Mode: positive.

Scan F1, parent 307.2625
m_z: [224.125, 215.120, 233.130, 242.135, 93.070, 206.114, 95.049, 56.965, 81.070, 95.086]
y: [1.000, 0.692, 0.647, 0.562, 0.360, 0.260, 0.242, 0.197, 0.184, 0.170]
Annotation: Ion formula probably C20H35O2+. Much of the strong signal is not assigned to this ion. Observed at 273 s.

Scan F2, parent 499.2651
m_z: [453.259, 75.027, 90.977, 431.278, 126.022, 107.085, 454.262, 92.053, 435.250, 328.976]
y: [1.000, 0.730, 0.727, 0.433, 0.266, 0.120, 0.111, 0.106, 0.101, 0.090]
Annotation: Ion formula probably C27H40NaO7+. This scan alone may not settle the call. Observed at 273 s.

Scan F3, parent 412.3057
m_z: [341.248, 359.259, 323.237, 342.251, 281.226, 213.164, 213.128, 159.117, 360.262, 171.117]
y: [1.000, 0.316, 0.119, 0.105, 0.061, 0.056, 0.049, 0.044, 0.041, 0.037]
ann: ["C23H33O2+", "C23H35O3+", "C23H31O+", null, "C21H29+", "C16H21+", "C15H17O+", "C12H15+", null, null]
Annotation: Tentatively Norcholic acid, CC(CC(=O)O)C1CCC2C3C(O)CC4CC(O)CCC4(C)C3CC(O)C12C (C23H38O5, [M+NH4]+). Class: Steroids and steroid derivatives. Confidence 0.53. Observed at 274 s.
Ranked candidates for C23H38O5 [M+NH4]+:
- Norcholic acid, CC(CC(=O)O)C1CCC2C3C(O)CC4CC(O)CCC4(C)C3CC(O)C12C, p=0.53
- CC(CCC(=O)O)C1CCC2C1C(O)CC1C2C(O)CC2CC(O)CCC21C, p=0.08
- CC(CCC(=O)O)C1CCC2C3C(O)CC4CC(O)CCC4C3CC(O)C12C, p=0.05
- Noravicholic acid, CC(CC(=O)O)C1C(O)CC2C3C(O)CC4CC(O)CCC4(C)C3CCC21C, p=0.04
- CC(CCC(=O)O)C1C(O)CC2C1CCC1C2C(O)CC2CC(O)CCC21C, p=0.04
- none of these, p=0.26

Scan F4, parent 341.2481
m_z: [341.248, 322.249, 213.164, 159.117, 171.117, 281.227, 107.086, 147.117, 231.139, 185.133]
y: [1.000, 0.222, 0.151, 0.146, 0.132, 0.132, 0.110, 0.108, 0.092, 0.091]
ann: ["precursor", null, "C16H21+", "C12H15+", "C13H15+", "C21H29+", "C8H11+", "C11H15+", "C15H19O2+", "C14H17+"]
Annotation: Ion formula C23H33O2+; adduct and structure open. Confidence 0.96. Observed at 274 s.

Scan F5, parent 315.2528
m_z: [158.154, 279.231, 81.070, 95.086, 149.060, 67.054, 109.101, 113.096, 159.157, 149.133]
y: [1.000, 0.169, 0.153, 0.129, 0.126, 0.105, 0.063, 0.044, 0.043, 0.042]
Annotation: Ion formula C18H35O4+; adduct and structure open. This ion alone may not settle the call. Much of the strong signal is not assigned to this ion. Observed at 275 s.

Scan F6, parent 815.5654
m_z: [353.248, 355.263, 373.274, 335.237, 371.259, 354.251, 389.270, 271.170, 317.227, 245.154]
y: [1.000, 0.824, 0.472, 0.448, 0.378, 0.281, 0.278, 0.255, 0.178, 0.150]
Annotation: Unassigned. Observed at 276 s.

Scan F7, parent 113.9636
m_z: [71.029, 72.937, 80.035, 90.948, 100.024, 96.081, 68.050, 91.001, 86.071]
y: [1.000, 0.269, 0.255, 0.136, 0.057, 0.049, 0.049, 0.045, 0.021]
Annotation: Reads as iron adduct ion (FeC2H4NO+). This scan alone may not settle the call. Confidence 0.95. Observed at 276 s.

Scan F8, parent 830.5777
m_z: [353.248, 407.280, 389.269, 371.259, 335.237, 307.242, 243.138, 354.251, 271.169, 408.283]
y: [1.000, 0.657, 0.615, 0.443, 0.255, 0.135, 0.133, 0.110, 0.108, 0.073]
ann: ["C24H33O2+", "C24H39O5+", "C24H37O4+", "C24H35O3+", "C24H31O+", "C23H31+", "C16H19O2+", null, "C18H23O2+", null]
Annotation: Likely 3-Dehydrocholic acid, CC(CCC(=O)O)C1CCC2C3C(O)CC4CC(=O)CCC4(C)C3CC(O)C12C or a close isomer (C24H38O5, [2M+NH4]+). Class: Steroids and steroid derivatives. This ion alone may not settle the call. Confidence 0.80. Observed at 277 s.

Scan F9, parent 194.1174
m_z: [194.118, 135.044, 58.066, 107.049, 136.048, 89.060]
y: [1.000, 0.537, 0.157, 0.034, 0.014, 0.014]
ann: ["precursor", "C8H7O2+", "C3H8N+", "C7H7O+", null, null]
Annotation: Tentatively (4-carboxyphenyl)methyl-trimethylazanium, C[N+](C)(C)Cc1ccc(C(=O)O)cc1 (C11H16NO2, [M]+). Confidence 0.58. Observed at 277 s.
Ranked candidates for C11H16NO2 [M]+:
- (4-carboxyphenyl)methyl-trimethylazanium, C[N+](C)(C)Cc1ccc(C(=O)O)cc1, p=0.58
- (3-carboxyphenyl)methyl-trimethylazanium, C[N+](C)(C)Cc1cccc(C(=O)O)c1, p=0.06
- none of these, p=0.36

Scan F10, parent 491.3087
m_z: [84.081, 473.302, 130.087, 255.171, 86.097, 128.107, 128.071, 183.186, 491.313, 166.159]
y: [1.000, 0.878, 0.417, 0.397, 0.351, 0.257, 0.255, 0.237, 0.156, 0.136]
ann: ["C5H10N+", "C27H41N2O5+", "C6H12NO2+", "C13H23N2O3+", "C5H12N+", "C7H14NO+", "C6H10NO2+", "C11H23N2+", "precursor", "C11H20N+"]
Annotation: Ion formula probably C27H43N2O6+. Confidence 0.77. Observed at 278 s.

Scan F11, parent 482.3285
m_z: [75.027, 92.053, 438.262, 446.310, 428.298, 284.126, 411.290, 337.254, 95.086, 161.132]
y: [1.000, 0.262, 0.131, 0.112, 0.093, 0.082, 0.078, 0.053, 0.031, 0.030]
ann: ["C3H7S+", "C3H10NS+", null, "C27H44NO2S+", "C27H42NOS+", null, null, "C24H33O+", null, null]
Annotation: Tentatively CSCCNC(=O)CCC(C)C1CCC2C3C(O)C(O)C4CC(O)CCC4(C)C3CCC12C or a related isomer (C27H47NO4S, [M+H]+). Class: Steroids and steroid derivatives. Confidence 0.51. Observed at 280 s.
Ranked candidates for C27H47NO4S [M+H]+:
- CSCCNC(=O)CCC(C)C1CCC2C3C(O)C(O)C4CC(O)CCC4(C)C3CCC12C, p=0.41
- CSCCNC(=O)CCC(C)C1CCC2C3C(O)CC4CC(O)CCC4(C)C3CC(O)C12C, p=0.23
- none of these, p=0.36

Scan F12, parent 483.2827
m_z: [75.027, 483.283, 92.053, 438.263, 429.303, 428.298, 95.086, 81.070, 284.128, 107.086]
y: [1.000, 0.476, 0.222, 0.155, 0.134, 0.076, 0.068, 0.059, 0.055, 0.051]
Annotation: Ion formula C26H40N2NaO5+; adduct and structure open. This ion alone may not settle the call. Much of the strong signal is not assigned to this ion. Observed at 282 s.

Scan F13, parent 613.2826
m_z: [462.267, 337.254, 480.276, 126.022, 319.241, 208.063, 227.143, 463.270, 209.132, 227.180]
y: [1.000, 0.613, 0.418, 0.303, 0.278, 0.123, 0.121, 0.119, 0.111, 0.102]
ann: [null, null, null, "C2H8NO3S+", null, null, "C16H19O+", null, null, "C17H23+"]
Annotation: Ion formula C26H49N2O10S2+; adduct and structure open. Class: Steroids and steroid derivatives. Confidence 0.99. Observed at 283 s.

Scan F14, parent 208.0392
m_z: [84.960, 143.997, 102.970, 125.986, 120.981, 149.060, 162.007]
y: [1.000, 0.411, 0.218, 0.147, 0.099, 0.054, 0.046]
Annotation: Reads as calcium adduct ion (CaC7H10N3O2+). Confidence 0.80. Observed at 284 s.

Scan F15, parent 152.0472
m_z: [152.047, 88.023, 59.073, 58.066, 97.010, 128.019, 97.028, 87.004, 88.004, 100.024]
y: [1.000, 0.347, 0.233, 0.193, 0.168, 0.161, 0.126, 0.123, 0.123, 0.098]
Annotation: Ion formula C6H11KNO+; adduct and structure open. This ion alone may not settle the call. Observed at 284 s.

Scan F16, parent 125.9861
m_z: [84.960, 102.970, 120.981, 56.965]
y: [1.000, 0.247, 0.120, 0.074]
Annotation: Reads as calcium adduct ion (CaC3H4NO2+). Confidence 0.65. Observed at 285 s.

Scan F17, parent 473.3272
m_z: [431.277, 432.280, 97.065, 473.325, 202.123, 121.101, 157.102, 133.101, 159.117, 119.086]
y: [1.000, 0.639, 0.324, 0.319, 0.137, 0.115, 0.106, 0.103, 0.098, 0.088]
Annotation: Ion formula probably C29H45O5+. This scan alone may not settle the call. Observed at 285 s.

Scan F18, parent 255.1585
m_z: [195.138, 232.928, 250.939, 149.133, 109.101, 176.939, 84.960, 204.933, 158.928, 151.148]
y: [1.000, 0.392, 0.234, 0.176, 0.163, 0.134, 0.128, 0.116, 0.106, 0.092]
ann: ["C12H19O2+", null, null, "C11H17+", "C8H13+", null, null, null, null, "C11H19+"]
Annotation: Ion C14H23O4+, likely [M+H]+ of C14H22O4; structure open. Confidence 0.89. Observed at 285 s.

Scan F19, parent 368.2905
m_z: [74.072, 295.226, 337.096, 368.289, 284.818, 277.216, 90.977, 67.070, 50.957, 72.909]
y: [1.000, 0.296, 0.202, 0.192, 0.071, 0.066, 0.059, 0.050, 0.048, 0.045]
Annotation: Low-mass fragments fit 74.072 C2H8N3+. Ranked ion formulas (unconfirmed): C20H38N3O3+ (50% of fragment height). Observed at 286 s.

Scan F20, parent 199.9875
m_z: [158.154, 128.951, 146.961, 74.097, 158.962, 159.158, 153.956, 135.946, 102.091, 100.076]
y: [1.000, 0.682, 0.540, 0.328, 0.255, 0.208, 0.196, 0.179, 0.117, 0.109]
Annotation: Reads as inorganic or metal-containing ion. Confidence 0.80. Observed at 287 s.

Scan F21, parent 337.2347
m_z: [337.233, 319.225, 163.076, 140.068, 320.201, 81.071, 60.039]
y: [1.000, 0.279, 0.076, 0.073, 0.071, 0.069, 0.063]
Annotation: Precursor loses H2O to 319.225. Ranked ion formulas (unconfirmed): C18H34NaO4+ (43% of fragment height). Observed at 288 s.

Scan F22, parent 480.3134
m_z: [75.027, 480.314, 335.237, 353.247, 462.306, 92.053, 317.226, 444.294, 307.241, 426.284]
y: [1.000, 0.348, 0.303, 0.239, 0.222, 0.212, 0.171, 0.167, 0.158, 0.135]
ann: ["C3H7S+", "precursor", "C24H31O+", "C24H33O2+", "C27H44NO3S+", "C3H10NS+", "C24H29+", "C27H42NO2S+", null, "C27H40NOS+"]
Annotation: Tentatively CSCCNC(=O)CCC(C)C1CCC2C3C(=O)CC4CC(O)CCC4(C)C3CC(O)C12C or a related isomer (C27H45NO4S, [M+H]+). Confidence 0.52. Observed at 288 s.
Ranked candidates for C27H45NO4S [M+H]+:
- CSCCNC(=O)CCC(C)C1CCC2C3C(=O)CC4CC(O)CCC4(C)C3CC(O)C12C, p=0.32
- none of these, p=0.68

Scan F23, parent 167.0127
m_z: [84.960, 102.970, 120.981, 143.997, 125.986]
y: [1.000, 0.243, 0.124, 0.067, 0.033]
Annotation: Reads as inorganic or metal-containing ion. Confidence 0.80. Observed at 289 s.

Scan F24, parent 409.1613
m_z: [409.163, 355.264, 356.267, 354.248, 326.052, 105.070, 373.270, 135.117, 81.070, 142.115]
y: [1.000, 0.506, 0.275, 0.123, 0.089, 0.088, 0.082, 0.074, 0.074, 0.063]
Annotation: Ion formula C22H26NaO6+; adduct and structure open. This ion alone may not settle the call. Observed at 289 s.

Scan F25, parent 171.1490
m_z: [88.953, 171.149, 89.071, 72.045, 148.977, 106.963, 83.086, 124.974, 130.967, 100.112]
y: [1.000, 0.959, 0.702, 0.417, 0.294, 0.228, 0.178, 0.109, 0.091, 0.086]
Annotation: Ion C9H19N2O+, likely [M+H]+ of C9H18N2O; structure open. Observed at 290 s.

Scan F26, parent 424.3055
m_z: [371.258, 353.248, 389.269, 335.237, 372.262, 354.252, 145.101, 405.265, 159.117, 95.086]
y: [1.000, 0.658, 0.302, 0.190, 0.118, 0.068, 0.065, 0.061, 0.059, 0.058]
ann: ["C24H35O3+", "C24H33O2+", "C24H37O4+", "C24H31O+", null, null, "C11H13+", null, "C12H15+", "C7H11+"]
Annotation: Likely 3-alpha-7-beta-12-keto, CC(CCC(=O)O)C1CCC2C3C(O)CC4CC(O)CCC4(C)C3CC(=O)C12C or a close isomer (C24H38O5, [M+NH4]+). Class: Steroids and steroid derivatives. Confidence 0.82. Observed at 292 s.
Ranked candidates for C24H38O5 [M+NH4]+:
- 3-alpha-7-beta-12-keto, CC(CCC(=O)O)C1CCC2C3C(O)CC4CC(O)CCC4(C)C3CC(=O)C12C, p=0.45
- CC(CCC(=O)O)C1CCC2C3C(=O)C(O)C4CC(O)CCC4(C)C3CCC12C, p=0.05
- 3alpha,12beta-Dihydroxy-11-oxo-5beta-cholan-24-oic Acid, CC(CCC(=O)O)C1CCC2C3CCC4CC(O)CCC4(C)C3C(=O)C(O)C12C, p=0.04
- CC(CCC(=O)O)C1CCC2C3OC(=O)CC4CC(O)CCC4(C)C3CCC12C, p=0.03
- CC(CCC(=O)O)C1CC(=O)C2C3CCC4CC(O)CCC4(C)C3CC(O)C12C, p=0.03
- none of these, p=0.40

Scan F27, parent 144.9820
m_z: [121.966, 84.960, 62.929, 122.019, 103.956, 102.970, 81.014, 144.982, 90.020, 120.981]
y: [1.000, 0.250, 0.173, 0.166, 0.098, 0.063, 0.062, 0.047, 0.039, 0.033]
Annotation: Reads as inorganic or metal-containing ion. Confidence 0.80. Observed at 292 s.

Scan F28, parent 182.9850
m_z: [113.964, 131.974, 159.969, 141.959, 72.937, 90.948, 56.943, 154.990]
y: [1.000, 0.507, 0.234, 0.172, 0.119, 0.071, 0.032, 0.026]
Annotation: Reads as inorganic or metal-containing ion. Confidence 0.80. Observed at 292 s.

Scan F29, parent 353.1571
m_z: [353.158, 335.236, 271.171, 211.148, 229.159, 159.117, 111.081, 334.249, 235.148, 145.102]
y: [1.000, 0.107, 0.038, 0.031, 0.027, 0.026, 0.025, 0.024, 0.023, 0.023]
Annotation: Ion formula probably C16H26NaO7+. This ion alone may not settle the call. Observed at 293 s.

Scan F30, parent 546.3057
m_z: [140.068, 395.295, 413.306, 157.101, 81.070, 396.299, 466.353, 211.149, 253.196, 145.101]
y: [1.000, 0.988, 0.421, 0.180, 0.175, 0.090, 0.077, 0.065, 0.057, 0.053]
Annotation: Low-mass fragments fit 157.101 C12H13+, 145.101 C11H13+, 81.070 C6H9+. Ranked ion formulas (unconfirmed): C28H45NNaO8+ (92% of fragment height). Observed at 294 s.

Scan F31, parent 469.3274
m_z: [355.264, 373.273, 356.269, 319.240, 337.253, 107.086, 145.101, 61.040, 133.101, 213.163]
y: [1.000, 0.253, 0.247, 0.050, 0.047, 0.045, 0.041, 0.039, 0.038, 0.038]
ann: ["C24H35O2+", "C24H37O3+", null, null, "C24H33O+", "C8H11+", "C11H13+", null, null, null]
Annotation: Ion C25H45N2O6+, likely [M+NH4]+ of C25H41NO6; structure open. Confidence 0.84. Observed at 296 s.
Ranked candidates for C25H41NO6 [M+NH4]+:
- CC(CCC(=O)O)C1CCC2C3C(O)CC4CC(OC(N)=O)CCC4(C)C3CC(O)C12C (in silico), p=0.22
- none of these, p=0.78

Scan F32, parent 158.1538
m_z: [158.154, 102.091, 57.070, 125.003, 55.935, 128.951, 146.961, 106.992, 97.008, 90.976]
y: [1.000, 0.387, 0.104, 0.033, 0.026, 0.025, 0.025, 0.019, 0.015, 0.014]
ann: ["precursor", "C5H12NO+", "C4H9+", null, null, null, null, null, null, null]
Annotation: Ion formula C9H20NO+; adduct and structure open. This scan alone may not settle the call. Confidence 0.98. Observed at 296 s.

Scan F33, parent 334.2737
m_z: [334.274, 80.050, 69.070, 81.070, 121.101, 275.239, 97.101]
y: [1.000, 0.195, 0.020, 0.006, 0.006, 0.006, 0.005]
ann: ["precursor", "C5H6N+", "C5H9+", null, null, null, null]
Annotation: Likely 16-pyridin-1-ium-1-ylhexadecanoic acid, O=C(O)CCCCCCCCCCCCCCC[n+]1ccccc1 or a close isomer (C21H36NO2, [M]+). Confidence 0.72. Observed at 299 s.
Ranked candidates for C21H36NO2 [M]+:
- 16-pyridin-1-ium-1-ylhexadecanoic acid, O=C(O)CCCCCCCCCCCCCCC[n+]1ccccc1, p=0.72
- none of these, p=0.28

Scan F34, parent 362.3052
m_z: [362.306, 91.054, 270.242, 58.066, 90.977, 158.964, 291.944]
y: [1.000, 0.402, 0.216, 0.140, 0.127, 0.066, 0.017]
ann: ["precursor", "C7H7+", "C16H32NO2+", "C3H8N+", null, null, null]
Annotation: Likely C[N+](C)(CCCCCCCCCCCCCC(=O)O)Cc1ccccc1 or a close isomer (C23H40NO2, [M]+). Class: Benzene and substituted derivatives. Confidence 0.72. Observed at 299 s.
Ranked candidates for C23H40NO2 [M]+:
- C[N+](C)(CCCCCCCCCCCCCC(=O)O)Cc1ccccc1, p=0.72
- none of these, p=0.28
